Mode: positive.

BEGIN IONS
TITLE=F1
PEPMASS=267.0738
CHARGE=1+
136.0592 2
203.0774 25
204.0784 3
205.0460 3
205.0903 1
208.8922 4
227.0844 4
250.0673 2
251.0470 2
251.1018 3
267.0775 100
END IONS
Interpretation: Ion formula probably C10H16N2NaO3S+. A better scan would help confirm this. RT = 27 s.
Annotated peaks: m/z 267.0775 precursor | m/z 251.0470 C9H12N2NaO3S+ | m/z 227.0844 C10H15N2O2S+ | m/z 203.0774 C9H12N2NaO2+
Possible structures for C10H16N2O3S [M+Na]+ (probability): 0.22 Cyclo(L-Pro-OMet), C[S+]([O-])CCC1NC(=O)C2CCCN2C1=O | 0.78 other

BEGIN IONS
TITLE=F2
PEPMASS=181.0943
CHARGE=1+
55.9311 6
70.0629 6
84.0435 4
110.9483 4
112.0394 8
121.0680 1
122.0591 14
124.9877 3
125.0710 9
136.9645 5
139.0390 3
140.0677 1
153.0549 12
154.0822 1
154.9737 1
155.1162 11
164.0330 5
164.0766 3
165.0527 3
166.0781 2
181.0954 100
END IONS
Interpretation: Ion formula probably C7H14N2NaO2+. This ion alone may not settle the call. RT = 27 s

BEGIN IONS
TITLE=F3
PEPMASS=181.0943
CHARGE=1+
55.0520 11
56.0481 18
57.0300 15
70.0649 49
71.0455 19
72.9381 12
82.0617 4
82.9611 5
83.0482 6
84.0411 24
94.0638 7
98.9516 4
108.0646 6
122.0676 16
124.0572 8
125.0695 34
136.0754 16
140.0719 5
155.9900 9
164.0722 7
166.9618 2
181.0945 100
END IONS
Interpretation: Ion formula probably C7H14N2NaO2+. This ion alone may not settle the call. RT = 27 s.
Annotated peaks: m/z 181.0945 precursor | m/z 84.0411 C2H7NNaO+ | m/z 83.0482 C5H7O+ | m/z 82.0617 C3H9NNa+ | m/z 70.0649 C4H8N+ | m/z 56.0481 C3H6N+

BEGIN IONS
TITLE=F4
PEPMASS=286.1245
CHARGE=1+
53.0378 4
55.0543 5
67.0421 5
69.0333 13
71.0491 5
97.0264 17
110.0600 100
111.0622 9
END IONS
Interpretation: Likely formula C13H19NO6 ([M+H]+, ion C13H20NO6+). A better scan would help confirm this. RT = 28 s.
Annotated peaks: m/z 110.0600 C6H8NO+ | m/z 97.0264 C5H5O2+ | m/z 71.0491 C4H7O+ | m/z 69.0333 C4H5O+ | m/z 55.0543 C4H7+ | m/z 53.0378 C4H5+
Possible structures for C13H19NO6 [M+H]+ (probability): 0.04 COC1C(CO)OC(Oc2ccc(N)cc2)C(O)C1O | 0.04 2-(4-aminophenoxy)-6-(methoxymethyl)oxane-3,4,5-triol, COCC1OC(Oc2ccc(N)cc2)C(O)C(O)C1O | 0.03 COC1C(O)C(CO)OC(Oc2ccc(N)cc2)C1O | 0.89 other

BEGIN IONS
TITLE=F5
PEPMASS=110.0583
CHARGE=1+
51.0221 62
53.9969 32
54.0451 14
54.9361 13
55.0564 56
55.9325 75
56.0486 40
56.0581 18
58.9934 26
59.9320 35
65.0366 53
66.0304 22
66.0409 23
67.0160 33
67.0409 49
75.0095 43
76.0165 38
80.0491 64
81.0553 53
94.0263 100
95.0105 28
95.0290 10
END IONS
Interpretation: Precursor loses CH2O to 80.0491, CH3NO to 65.0366, C4H8 to 53.9969. Fragments with one fitting formula: 56.0486 C3H6N+. No confident formula. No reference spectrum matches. RT = 29 s

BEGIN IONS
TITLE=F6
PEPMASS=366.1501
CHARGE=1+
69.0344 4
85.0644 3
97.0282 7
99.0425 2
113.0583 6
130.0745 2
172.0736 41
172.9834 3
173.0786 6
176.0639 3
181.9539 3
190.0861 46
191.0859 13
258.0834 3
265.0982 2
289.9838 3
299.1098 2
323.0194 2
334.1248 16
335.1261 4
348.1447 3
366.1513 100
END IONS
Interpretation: Precursor loses CH4O to 334.1248. Fragments with one fitting formula: 69.0344 C4H5O+. Formula candidates: C16H25NNaO7+ (79% of fragment height). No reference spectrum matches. RT = 30 s

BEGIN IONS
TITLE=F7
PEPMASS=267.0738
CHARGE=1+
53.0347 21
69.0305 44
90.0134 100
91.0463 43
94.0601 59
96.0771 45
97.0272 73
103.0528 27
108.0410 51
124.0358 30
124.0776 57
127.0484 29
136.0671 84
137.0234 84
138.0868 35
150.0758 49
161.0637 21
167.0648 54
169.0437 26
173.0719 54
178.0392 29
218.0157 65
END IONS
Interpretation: Ion formula probably C10H16N2NaO3S+. A better scan would help confirm this. RT = 32 s.
Annotated peaks: m/z 169.0437 C7H9N2OS+ | m/z 167.0648 C8H11N2S+ | m/z 161.0637 C7H13O2S+ | m/z 137.0234 C7H5O3+ | m/z 124.0358 C4H7NNaO2+ | m/z 108.0410 C4H7NNaO+ | m/z 96.0771 C4H11NNa+ | m/z 69.0305 C2H6NaO+
Possible structures for C10H16N2O3S [M+Na]+ (probability): 0.26 Cyclo(L-Pro-OMet), C[S+]([O-])CCC1NC(=O)C2CCCN2C1=O | 0.74 other

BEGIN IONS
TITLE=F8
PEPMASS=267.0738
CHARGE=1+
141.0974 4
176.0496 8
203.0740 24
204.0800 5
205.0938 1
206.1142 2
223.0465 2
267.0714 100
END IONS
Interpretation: Formula candidates: C15H11N2O3+ (59% of fragment height). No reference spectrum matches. RT = 33 s

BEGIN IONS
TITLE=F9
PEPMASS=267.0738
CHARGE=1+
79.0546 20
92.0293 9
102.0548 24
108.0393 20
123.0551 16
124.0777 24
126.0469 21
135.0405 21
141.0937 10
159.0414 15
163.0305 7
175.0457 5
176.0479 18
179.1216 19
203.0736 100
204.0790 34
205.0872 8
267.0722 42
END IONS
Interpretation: Ion formula probably C10H16N2NaO3S+. A better scan would help confirm this. RT = 33 s.
Annotated peaks: m/z 203.0736 C9H15O3S+ | m/z 175.0457 C7H8N2NaO2+ | m/z 159.0414 C8H8NaO2+ | m/z 135.0405 C6H8NaO2+ | m/z 123.0551 C6H7N2O+ | m/z 102.0548 C4H8NO2+ | m/z 79.0546 C6H7+
Possible structures for C10H16N2O3S [M+Na]+ (probability): 0.26 Cyclo(L-Pro-OMet), C[S+]([O-])CCC1NC(=O)C2CCCN2C1=O | 0.74 other

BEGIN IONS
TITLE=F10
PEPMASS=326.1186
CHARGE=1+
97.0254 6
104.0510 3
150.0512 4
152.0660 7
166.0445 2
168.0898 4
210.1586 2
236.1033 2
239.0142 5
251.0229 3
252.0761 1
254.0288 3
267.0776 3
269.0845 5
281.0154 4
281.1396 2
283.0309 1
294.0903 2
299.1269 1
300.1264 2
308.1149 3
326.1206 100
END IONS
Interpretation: Ion formula probably C15H20NO7+. A better scan would help confirm this. RT = 34 s

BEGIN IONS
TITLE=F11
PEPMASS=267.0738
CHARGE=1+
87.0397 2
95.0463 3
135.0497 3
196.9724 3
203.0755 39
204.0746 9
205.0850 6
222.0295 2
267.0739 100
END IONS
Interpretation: Ion formula probably C10H16N2NaO3S+. A better scan would help confirm this. RT = 34 s

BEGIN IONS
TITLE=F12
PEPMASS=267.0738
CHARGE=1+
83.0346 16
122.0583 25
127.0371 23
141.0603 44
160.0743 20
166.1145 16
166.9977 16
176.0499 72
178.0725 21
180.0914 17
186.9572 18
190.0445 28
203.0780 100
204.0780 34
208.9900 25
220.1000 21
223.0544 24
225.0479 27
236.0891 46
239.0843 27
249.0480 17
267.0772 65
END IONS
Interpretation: Ion formula probably C10H16N2NaO3S+. A better scan would help confirm this. RT = 34 s

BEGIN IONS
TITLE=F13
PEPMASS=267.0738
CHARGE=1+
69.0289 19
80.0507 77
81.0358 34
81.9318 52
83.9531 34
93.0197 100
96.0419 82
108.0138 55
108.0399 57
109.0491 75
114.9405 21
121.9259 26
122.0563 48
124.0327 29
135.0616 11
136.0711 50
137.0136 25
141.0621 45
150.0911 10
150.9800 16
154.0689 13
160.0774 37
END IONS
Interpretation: Ion formula probably C10H16N2NaO3S+. A better scan would help confirm this. RT = 34 s.
Annotated peaks: m/z 160.0774 C7H14NOS+ | m/z 154.0689 C8H12NS+ | m/z 150.0911 C9H12NO+ | m/z 141.0621 C4H10N2NaO2+ | m/z 137.0136 C4H6N2NaS+ | m/z 122.0563 C5H9NNaO+ | m/z 96.0419 C3H7NNaO+ | m/z 80.0507 C5H6N+
Possible structures for C10H16N2O3S [M+Na]+ (probability): 0.26 Cyclo(L-Pro-OMet), C[S+]([O-])CCC1NC(=O)C2CCCN2C1=O | 0.74 other

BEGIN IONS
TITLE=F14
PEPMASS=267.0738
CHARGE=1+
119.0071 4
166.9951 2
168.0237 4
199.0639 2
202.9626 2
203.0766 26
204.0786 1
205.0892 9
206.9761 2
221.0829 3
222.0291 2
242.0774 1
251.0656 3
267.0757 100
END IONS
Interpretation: Ion formula probably C10H16N2NaO3S+. A better scan would help confirm this. RT = 36 s.
Annotated peaks: m/z 267.0757 precursor | m/z 203.0766 C9H12N2NaO2+
Possible structures for C10H16N2O3S [M+Na]+ (probability): 0.26 Cyclo(L-Pro-OMet), C[S+]([O-])CCC1NC(=O)C2CCCN2C1=O | 0.74 other

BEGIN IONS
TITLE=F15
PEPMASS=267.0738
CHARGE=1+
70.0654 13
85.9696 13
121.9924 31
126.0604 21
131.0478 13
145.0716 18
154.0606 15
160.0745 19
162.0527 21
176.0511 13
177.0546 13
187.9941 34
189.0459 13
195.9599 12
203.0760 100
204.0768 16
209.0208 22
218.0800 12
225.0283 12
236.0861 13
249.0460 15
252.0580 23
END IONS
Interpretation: Ion formula probably C10H16N2NaO3S+. A better scan would help confirm this. RT = 36 s

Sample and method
Source: Antarctic bacteria
Instrument: Agilent QTOF
Dataset: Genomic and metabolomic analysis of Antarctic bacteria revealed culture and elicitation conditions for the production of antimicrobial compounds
Tags: Metabolome, Antarctic, Bacteria
